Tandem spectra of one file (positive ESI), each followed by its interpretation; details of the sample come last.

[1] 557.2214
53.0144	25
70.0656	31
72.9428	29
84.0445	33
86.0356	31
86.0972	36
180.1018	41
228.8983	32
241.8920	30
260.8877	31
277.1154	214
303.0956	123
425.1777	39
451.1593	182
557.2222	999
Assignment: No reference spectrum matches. No confident formula. Fragments with one fitting formula: 84.0445 C4H6NO+, 70.0656 C4H8N+. Elutes at 208 s.

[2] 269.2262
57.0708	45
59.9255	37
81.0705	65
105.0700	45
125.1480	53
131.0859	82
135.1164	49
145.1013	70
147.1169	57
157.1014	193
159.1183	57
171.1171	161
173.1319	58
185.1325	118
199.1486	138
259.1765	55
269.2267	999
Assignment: A weak lead: FA 20:4, C20H32O2, [M+H-2H2O]+. Elutes at 467 s.
Fragment ions: m/z 57.0708 C4H9+; m/z 81.0705 C6H9+; m/z 105.0700 C8H9+; m/z 131.0859 C10H11+; m/z 135.1164 C10H15+; m/z 145.1013 C11H13+; m/z 147.1169 C11H15+; m/z 157.1014 C12H13+; m/z 171.1171 C13H15+ (loss of C7H14); m/z 173.1319 C13H17+ (loss of C7H12); m/z 185.1325 C14H17+ (loss of C6H12); m/z 199.1486 C15H19+ (loss of C5H10); m/z 269.2267 C20H29+ (precursor)

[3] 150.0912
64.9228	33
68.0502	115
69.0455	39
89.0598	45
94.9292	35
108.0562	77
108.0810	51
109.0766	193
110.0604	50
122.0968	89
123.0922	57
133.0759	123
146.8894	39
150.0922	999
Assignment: Tentative composition C9H12NO+. Elutes at 704 s.

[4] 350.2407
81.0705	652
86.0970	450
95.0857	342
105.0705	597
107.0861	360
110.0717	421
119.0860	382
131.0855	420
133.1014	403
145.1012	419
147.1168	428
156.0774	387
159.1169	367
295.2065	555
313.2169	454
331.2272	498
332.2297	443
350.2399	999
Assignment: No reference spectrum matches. No confident formula. Fragments with one fitting formula: 156.0774 C6H10N3O2+, 147.1168 C11H15+, 145.1012 C11H13+, 133.1014 C10H13+, 131.0855 C10H11+, 119.0860 C9H11+, 110.0717 C5H8N3+, 107.0861 C8H11+, 105.0705 C8H9+, 95.0857 C7H11+, 86.0970 C5H12N+, 81.0705 C6H9+. Elutes at 169 s.

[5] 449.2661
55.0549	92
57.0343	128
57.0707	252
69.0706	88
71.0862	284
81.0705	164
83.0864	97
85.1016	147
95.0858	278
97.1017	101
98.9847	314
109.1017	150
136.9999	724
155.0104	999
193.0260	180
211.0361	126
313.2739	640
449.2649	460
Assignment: Tentative composition C22H42O7P+. Another ion of the same compound would help confirm this. Elutes at 384 s.
Fragment ions: m/z 55.0549 C4H7+; m/z 57.0343 C3H5O+; m/z 57.0707 C4H9+; m/z 69.0706 C5H9+; m/z 71.0862 C5H11+; m/z 81.0705 C6H9+; m/z 83.0864 C6H11+; m/z 85.1016 C6H13+; m/z 95.0858 C7H11+; m/z 97.1017 C7H13+; m/z 98.9847 H4O4P+; m/z 109.1017 C8H13+; m/z 136.9999 C3H6O4P+; m/z 155.0104 C3H8O5P+; m/z 193.0260 C6H10O5P+; m/z 211.0361 C6H12O6P+; m/z 313.2739 C19H37O3+; m/z 449.2649 C22H42O7P+ (precursor)

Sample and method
Organism: Rattus norvegicus
MS platform: Q Exactive
This injection: extract: methanol-water methanol-water (1:1); strain: Sprague Dawley; sleep: ad libitum; method: C18 reverse phase, positive mode, Q Exactive; treatment: prebiotic diet (GOS and polydextrose); material: feces; time: time point 4; latitude and longitude as deposited: 42.06 N, 87.67 W
Project: ONR Primary - Stool and Plasma
